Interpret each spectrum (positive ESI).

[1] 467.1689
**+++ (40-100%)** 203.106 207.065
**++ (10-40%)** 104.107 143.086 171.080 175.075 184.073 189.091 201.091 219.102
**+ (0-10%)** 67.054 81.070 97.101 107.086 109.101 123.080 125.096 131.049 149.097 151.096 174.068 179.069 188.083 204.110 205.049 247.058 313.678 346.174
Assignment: By mass alone: 143.086 C11H11+, 107.086 C8H11+, 104.107 C5H14NO+. Formula: undetermined. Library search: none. Eluted at 5.6 min.

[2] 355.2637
**+++ (40-100%)** 309.257 [C23H33+ (loss of CH2O2)] 355.264 [precursor]
**++ (10-40%)** 81.070 [C6H9+] 93.070 [C7H9+] 95.085 [C7H11+] 107.085 [C8H11+] 109.101 [C8H13+] 119.085 [C9H11+] 121.101 [C9H13+] 125.096 [C8H13O+] 133.101 [C10H13+] 137.060 [C8H9O2+] 145.101 [C11H13+] 147.117 [C11H15+] 159.117 [C12H15+ (loss of C12H20O2)] 161.132 [C12H17+ (loss of C12H18O2)] 199.148 [C15H19+ (loss of C9H16O2)] 201.164 [C15H21+ (loss of C9H14O2)] 213.163 [C16H21+ (loss of C8H14O2)] 215.179 [C16H23+ (loss of C8H12O2)] 227.144 245.154 [C16H21O2+ (loss of C8H14)] 337.253 [C24H33O+ (loss of H2O)]
**+ (0-10%)** 67.055 [C5H7+] 99.081 [C6H11O+] 135.117 [C10H15+] 281.211 337.216
Assignment: [M+H-2H2O]+ of C24H38O4; best candidate, uncertain: 12-Ketolithocholic acid, CC(CCC(=O)O)C1CCC2C3CCC4CC(O)CCC4(C)C3CC(=O)C12C. Likely class: Steroids and steroid derivatives. Eluted at 5.2 min.
Candidates for C24H38O4 [M+H-2H2O]+, with the chance of each: 12-Ketolithocholic acid, CC(CCC(=O)O)C1CCC2C3CCC4CC(O)CCC4(C)C3CC(=O)C12C 0.59; none of these 0.41

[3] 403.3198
**+++ (40-100%)** 385.310 [C26H41O2+ (loss of H2O)]
**++ (10-40%)** 81.070 [C6H9+] 83.086 [C6H11+] 93.070 [C7H9+] 95.085 [C7H11+] 107.086 [C8H11+] 109.101 [C8H13+] 111.080 [C7H11O+] 119.086 [C9H11+] 129.091 [C7H13O2+] 145.101 [C11H13+] 159.116 [C12H15+] 161.133 [C12H17+] 173.133 [C13H17+] 187.148 [C14H19+] 213.163 [C16H21+ (loss of C10H22O3)] 253.195
**+ (0-10%)** 121.101 [C9H13+] 123.080 [C8H11O+] 125.096 [C8H13O+] 133.101 [C10H13+] 147.118 [C11H15+] 157.101 [C12H13+] 171.117 [C13H15+] 227.179 [C17H23+ (loss of C9H20O3)] 239.242 255.210 [C19H27+ (loss of C7H16O3)] 349.288 [C26H37+ (loss of 3 H2O)]
Assignment: Likely CC(CCC(O)CCO)C1CCC2C3C(O)CC4CC(O)CCC4(C)C3CC(O)C12C or a close isomer (C26H46O5, [M+H-2H2O]+). Likely class: Steroids and steroid derivatives. Eluted at 4.8 min.
Candidates for C26H46O5 [M+H-2H2O]+, with the chance of each: CC(O)C(O)CCC(C)C1CCC2C3C(O)CC4CC(O)CCC4(C)C3CC(O)C12C 0.19; CC(CCC(O)CCO)C1CCC2C3C(O)CC4CC(O)CCC4(C)C3CC(O)C12C 0.13; none of these 0.68

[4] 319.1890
**+++ (40-100%)** 95.085 [C7H11+] 319.189 [precursor]
**++ (10-40%)** 77.086 79.054 [C6H7+] 81.070 [C6H9+] 87.089 99.044 [C5H7O2+] 105.070 [C8H9+] 119.085 [C9H11+] 133.101 [C10H13+ (loss of C9H14O4)] 135.117 [C10H15+ (loss of C9H12O4)] 145.101 [C11H13+ (loss of C8H14O4)] 147.118 [C11H15+ (loss of C8H12O4)] 149.096 [C10H13O+ (loss of C9H14O3)] 151.111 [C10H15O+ (loss of C9H12O3)] 157.101 [C12H13+ (loss of C7H14O4)] 292.988 311.705
Assignment: Ion formula probably C19H27O4+. Eluted at 5.4 min.

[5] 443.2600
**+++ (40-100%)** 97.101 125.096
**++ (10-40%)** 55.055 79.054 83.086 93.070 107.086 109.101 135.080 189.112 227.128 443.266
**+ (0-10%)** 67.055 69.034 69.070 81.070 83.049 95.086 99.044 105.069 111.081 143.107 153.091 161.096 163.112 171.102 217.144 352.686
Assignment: By mass alone: 163.112 C11H15O+, 143.107 C8H15O2+, 135.080 C9H11O+, 125.096 C8H13O+, 109.101 C8H13+, 107.086 C8H11+, 97.101 C7H13+, 95.086 C7H11+, 93.070 C7H9+, 83.086 C6H11+, 83.049 C5H7O+, 81.070 C6H9+, 79.054 C6H7+, 69.034 C4H5O+, 67.055 C5H7+, 55.055 C4H7+. Formula: undetermined. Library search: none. Eluted at 5.5 min.

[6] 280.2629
**+++ (40-100%)** 280.263 [precursor]
**++ (10-40%)** 67.055 [C5H7+] 69.070 [C5H9+] 81.070 [C6H9+ (loss of C12H25NO)] 95.085 [C7H11+ (loss of C11H23NO)] 109.101 [C8H13+ (loss of C10H21NO)]
**+ (0-10%)** 57.070 [C4H9+] 71.086 [C5H11+] 82.074 83.086 [C6H11+ (loss of C12H23NO)] 85.101 [C6H13+ (loss of C12H21NO)] 93.070 [C7H9+ (loss of C11H25NO)] 95.049 [C6H7O+ (loss of C12H27N)] 99.081 [C6H11O+ (loss of C12H23N)] 107.086 [C8H11+ (loss of C10H23NO)] 109.065 [C7H9O+ (loss of C11H25N)] 113.096 [C7H13O+ (loss of C11H21N)] 119.086 [C9H11+ (loss of C9H23NO)] 121.101 [C9H13+ (loss of C9H21NO)] 123.081 [C8H11O+ (loss of C10H23N)] 123.117 [C9H15+ (loss of C9H19NO)] 127.112 [C8H15O+ (loss of C10H19N)] 135.080 [C9H11O+ (loss of C9H23N)] 149.132 [C11H17+ (loss of C7H17NO)] 163.113 250.253 [C17H32N+ (loss of CH2O)] 262.251 278.248
Assignment: Composition C18H34NO+; not identified further. This scan alone may not settle the call. Eluted at 5.2 min.

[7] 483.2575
**+++ (40-100%)** 483.254 [precursor]
**++ (10-40%)** 125.096 [C8H13O+] 239.125 [C11H20NaO4+] 267.120 [C12H20NaO5+] 295.150
**+ (0-10%)** 67.054 [C5H7+] 81.070 [C6H9+] 97.101 [C7H13+] 99.044 [C5H7O2+] 107.086 [C8H11+] 109.101 [C8H13+] 111.080 [C7H11O+] 180.787 192.917 211.094 [C9H16NaO4+] 450.722
Assignment: Likely formula C23H40O9 ([M+Na]+, ion C23H40NaO9+). This scan alone may not settle the call. Eluted at 5.5 min.

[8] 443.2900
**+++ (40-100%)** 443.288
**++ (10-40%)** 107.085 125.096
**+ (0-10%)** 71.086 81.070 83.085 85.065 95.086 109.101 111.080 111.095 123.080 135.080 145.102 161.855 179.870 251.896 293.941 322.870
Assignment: By mass alone: 145.102 C11H13+, 135.080 C9H11O+, 125.096 C8H13O+, 123.080 C8H11O+, 109.101 C8H13+, 107.085 C8H11+, 95.086 C7H11+, 85.065 C5H9O+, 83.085 C6H11+, 81.070 C6H9+, 71.086 C5H11+. Formula: undetermined. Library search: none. Eluted at 5.3 min.

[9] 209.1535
**+++ (40-100%)** 93.070 [C7H9+ (loss of C6H12O2)] 121.065 [C8H9O+ (loss of C5H12O)] 123.081 [C8H11O+ (loss of C5H10O)] 125.060 [C7H9O2+ (loss of C6H12)] 149.060 149.096 [C10H13O+ (loss of C3H8O)] 151.112 [C10H15O+ (loss of C3H6O)] 177.054 209.155 [precursor]
**++ (10-40%)** 69.034 [C4H5O+ (loss of C9H16O)] 71.049 [C4H7O+ (loss of C9H14O)] 81.070 [C6H9+ (loss of C7H12O2)] 91.054 [C7H7+ (loss of C6H14O2)] 93.033 [C6H5O+ (loss of C7H16O)] 95.085 [C7H11+ (loss of C6H10O2)] 97.065 [C6H9O+ (loss of C7H12O)] 99.044 [C5H7O2+ (loss of C8H14)] 105.070 [C8H9+ (loss of C5H12O2)] 106.041 [C7H6O+•] 107.086 [C8H11+ (loss of C5H10O2)] 121.101 [C9H13+ (loss of C4H8O2)] 131.085 [C10H11+ (loss of C3H10O2)] 133.101 [C10H13+ (loss of C3H8O2)] 135.117 [C10H15+ (loss of C3H6O2)] 163.112 [C11H15O+ (loss of C2H6O)] 181.086 191.107 191.143 [C13H19O+ (loss of H2O)]
Assignment: Likely formula C13H20O2 ([M+H]+, ion C13H21O2+). Eluted at 4.8 min.

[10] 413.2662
**+++ (40-100%)** 413.265 [precursor]
**++ (10-40%)** 97.101 [C7H13+] 123.081 [C8H11O+]
**+ (0-10%)** 67.054 [C5H7+] 69.070 [C5H9+] 79.054 [C6H7+] 81.070 [C6H9+] 93.070 [C7H9+] 95.085 [C7H11+] 105.070 [C8H9+] 107.085 [C8H11+] 109.101 [C8H13+] 121.101 [C9H13+] 125.096 [C8H13O+] 133.101 [C10H13+] 141.091 [C8H13O2+] 147.116 [C11H15+] 149.095 [C10H13O+] 151.112 [C10H15O+] 158.042 160.987 186.101 [C11H15NaO+•] 187.096 [C9H15O4+] 189.112 [C9H17O4+] 227.128 [C12H19O4+ (loss of C12H19Na)] 238.227 260.295 409.680
Assignment: [M+Na]+ of C24H38O4; a weak lead is 12-Ketolithocholic acid, CC(CCC(=O)O)C1CCC2C3CCC4CC(O)CCC4(C)C3CC(=O)C12C or something close to it. Another ion of the same compound would help confirm this. Eluted at 5.4 min.

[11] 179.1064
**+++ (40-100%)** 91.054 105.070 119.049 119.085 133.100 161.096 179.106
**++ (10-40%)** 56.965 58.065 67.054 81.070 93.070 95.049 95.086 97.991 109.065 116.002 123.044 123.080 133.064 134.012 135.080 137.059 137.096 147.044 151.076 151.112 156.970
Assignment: Mass differences fit H2O to 161.096, C2H2O to 137.096, CH2O2 to 133.100, C2H4O2 to 119.085. By mass alone: 151.112 C10H15O+, 137.096 C9H13O+, 135.080 C9H11O+, 123.080 C8H11O+, 123.044 C7H7O2+, 119.085 C9H11+, 109.065 C7H9O+, 105.070 C8H9+, 95.086 C7H11+, 95.049 C6H7O+, 93.070 C7H9+, 91.054 C7H7+, 81.070 C6H9+, 67.054 C5H7+, 58.065 C3H8N+. Often a marker: 91.054 (benzyl or tropylium); isomers are possible. Formula: undetermined. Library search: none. Eluted at 4.9 min.

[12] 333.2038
**+++ (40-100%)** 333.204 [precursor]
**+ (0-10%)** 55.055 [C4H7+] 69.034 [C4H5O+] 75.927 91.054 [C7H7+] 95.049 [C6H7O+] 95.086 [C7H11+] 109.065 [C7H9O+] 121.101 [C9H13+] 123.081 [C8H11O+] 133.101 [C10H13+] 140.072 149.096 [C10H13O+ (loss of C8H17NaO3)] 159.117 [C12H15+ (loss of C6H15NaO4)] 161.097 163.112 [C11H15O+ (loss of C7H15NaO3)] 165.091 [C10H13O2+ (loss of C8H17NaO2)] 189.128 [C13H17O+ (loss of C5H13NaO3)] 191.106 [C12H15O2+ (loss of C6H15NaO2)] 315.196 315.230
Assignment: Ion formula probably C18H30NaO4+. Another ion of the same compound would help confirm this. Eluted at 5.2 min.

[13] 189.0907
**+++ (40-100%)** 189.091 [precursor]
**++ (10-40%)** 105.070 [C8H9+ (loss of C4H4O2)] 119.085 [C9H11+ (loss of C3H2O2)] 129.070 [C10H9+ (loss of C2H4O2)] 133.101 [C10H13+ (loss of C2O2)] 157.065 [C11H9O+ (loss of CH4O)] 174.068 [C11H10O2+•]
**+ (0-10%)** 55.055 [C4H7+ (loss of C8H6O2)] 79.054 [C6H7+ (loss of C6H6O2)] 81.070 [C6H9+ (loss of C6H4O2)] 83.086 91.054 [C7H7+ (loss of C5H6O2)] 95.086 97.101 107.085 [C8H11+ (loss of C4H2O2)] 125.096 131.086 [C10H11+ (loss of C2H2O2)] 143.086 [C11H11+ (loss of CH2O2)] 145.101 [C11H13+ (loss of CO2)] 147.080 [C10H11O+ (loss of C2H2O)] 147.117 148.087 149.023 156.093 161.096 [C11H13O+ (loss of CO)] 161.133 171.118
Assignment: Ion formula probably C12H13O2+. This scan alone may not settle the call. Eluted at 5.6 min.

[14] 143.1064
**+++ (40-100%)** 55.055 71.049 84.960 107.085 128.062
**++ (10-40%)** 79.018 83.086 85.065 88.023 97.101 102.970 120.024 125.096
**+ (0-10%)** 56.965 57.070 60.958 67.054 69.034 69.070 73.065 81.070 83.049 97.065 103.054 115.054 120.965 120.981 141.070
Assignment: Composition C8H15O2+; not identified further. Eluted at 5.3 min.

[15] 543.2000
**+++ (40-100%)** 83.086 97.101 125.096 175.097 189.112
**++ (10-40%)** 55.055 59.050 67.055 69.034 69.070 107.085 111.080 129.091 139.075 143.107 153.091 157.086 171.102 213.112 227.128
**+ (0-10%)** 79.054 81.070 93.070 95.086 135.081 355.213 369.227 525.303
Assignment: Candidate ion formulas, none certain: C32H31O8+ 0.76; C24H35N2O10S+ 0.18. If C32H31O8+: main product ions: 227.128 C12H19O4+, 213.112 C11H17O4+, 189.112 C9H17O4+, 175.097 C8H15O4+, 171.102 C9H15O3+, 157.086 C8H13O3+, 153.091 C9H13O2+, 143.107 C8H15O2+, 139.075 C8H11O2+, 135.081 C9H11O+, 129.091 C7H13O2+, 125.096 C8H13O+, 111.080 C7H11O+, 107.085 C8H11+, 97.101 C7H13+, 95.086 C7H11+, 93.070 C7H9+, 83.086 C6H11+, 81.070 C6H9+, 79.054 C6H7+, 69.070 C5H9+, 69.034 C4H5O+, 67.055 C5H7+, 59.050 C3H7O+, 55.055 C4H7+. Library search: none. Eluted at 5.3 min.

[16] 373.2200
**+++ (40-100%)** 55.055 [C4H7+] 83.086 [C6H11+] 97.101 [C7H13+] 111.080 [C7H11O+] 125.096 [C8H13O+]
**++ (10-40%)** 67.055 [C5H7+] 69.070 [C5H9+] 79.054 [C6H7+] 81.070 [C6H9+] 93.070 [C7H9+] 107.085 [C8H11+] 129.091 [C7H13O2+] 157.086 [C8H13O3+] 175.096 [C8H15O4+ (loss of C11H18O3)] 189.112 [C9H17O4+ (loss of C10H16O3)] 245.139 [C12H21O5+ (loss of C7H12O2)] 343.082
**+ (0-10%)** 83.049 95.049 95.086 [C7H11+] 121.101 135.080 [C9H11O+] 139.075 [C8H11O2+] 171.101 [C9H15O3+] 227.127 [C12H19O4+ (loss of C7H14O3)] 355.212 [C19H31O6+ (loss of H2O)] 355.265 358.103
Assignment: Ion formula probably C19H33O7+. Eluted at 5.3 min.

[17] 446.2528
**+++ (40-100%)** 119.085 [C9H11+]
**++ (10-40%)** 107.086 [C8H11+] 135.080 [C9H11O+]
**+ (0-10%)** 69.034 83.049 111.044 120.089 125.096 133.065 415.211
Assignment: Likely formula C25H32O6 ([M+NH4]+, ion C25H36NO6+). Eluted at 5.6 min.
Candidates for C25H32O6 [M+NH4]+, with the chance of each: Cc1ccc(C2OC(C(O)CO)C3OC(c4ccc(C)c(C)c4)OC(C)C3O2)cc1C 0.13; Cc1ccc(C2OC3COC(c4ccc(C(C)C)cc4)OC3C(C(O)CO)O2)cc1C 0.09; Cc1ccc(C2OCC3OC(c4ccc(C(C)C)cc4)OC(C(O)CO)C3O2)cc1C 0.05; none of these 0.73

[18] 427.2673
**+++ (40-100%)** 81.070 [C6H9+] 83.086 [C6H11+] 95.085 [C7H11+] 97.101 [C7H13+] 125.096 [C8H13O+] 189.112 [C9H17O4+]
**++ (10-40%)** 67.055 [C5H7+] 93.070 [C7H9+] 105.070 [C8H9+] 107.085 [C8H11+] 109.101 [C8H13+] 121.101 [C9H13+] 137.132 [C10H17+] 147.116 [C11H15+] 201.148 [C11H21O3+] 227.128 [C12H19O4+] 427.271 [precursor]
**+ (0-10%)** 55.055 [C4H7+] 67.897 69.034 [C4H5O+] 69.070 [C5H9+] 94.111 119.086 [C9H11+] 123.081 [C8H11O+] 135.081 [C9H11O+] 155.071 191.107 [C12H15O2+] 341.827
Assignment: Likely formula C23H38O7 ([M+H]+, ion C23H39O7+). Eluted at 5.3 min.

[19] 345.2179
**+++ (40-100%)** 285.196 [C18H25N2O+ (loss of C2H4O2)] 345.216 [precursor]
**++ (10-40%)** 146.060 [C9H8NO+ (loss of C11H21NO2)] 147.055 [C8H7N2O+ (loss of C12H22O2)] 206.068 [C10H10N2O3+•] 219.076 [C11H11N2O3+ (loss of C9H18)] 284.201 [C19H26NO+ (loss of CH3NO2)]
**+ (0-10%)** 55.055 93.070 95.050 107.085 145.101 [C11H13+] 147.117 161.071 [C9H9N2O+ (loss of C11H20O2)] 162.055 [C9H8NO2+ (loss of C11H21NO)] 172.039 184.076 205.060 [C10H9N2O3+ (loss of C10H20)] 213.128 216.065 259.169 278.974 286.199 312.873 327.199 328.189
Assignment: Likely formula C20H28N2O3 ([M+H]+, ion C20H29N2O3+). Eluted at 5.1 min.

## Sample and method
Organism: Homo sapiens
Instrument: Q Exactive
Preparation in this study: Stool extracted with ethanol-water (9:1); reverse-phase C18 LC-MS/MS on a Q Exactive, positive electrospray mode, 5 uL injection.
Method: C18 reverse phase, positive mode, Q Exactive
Material: stool
Extract: ethanol-water (9:1)
Time: visit 2
Treatment: sleep restriction/sleep loss
Data set: ONR Primary - Stool
Keywords: metabolomics, GNPS, Humans, Sleep
Repository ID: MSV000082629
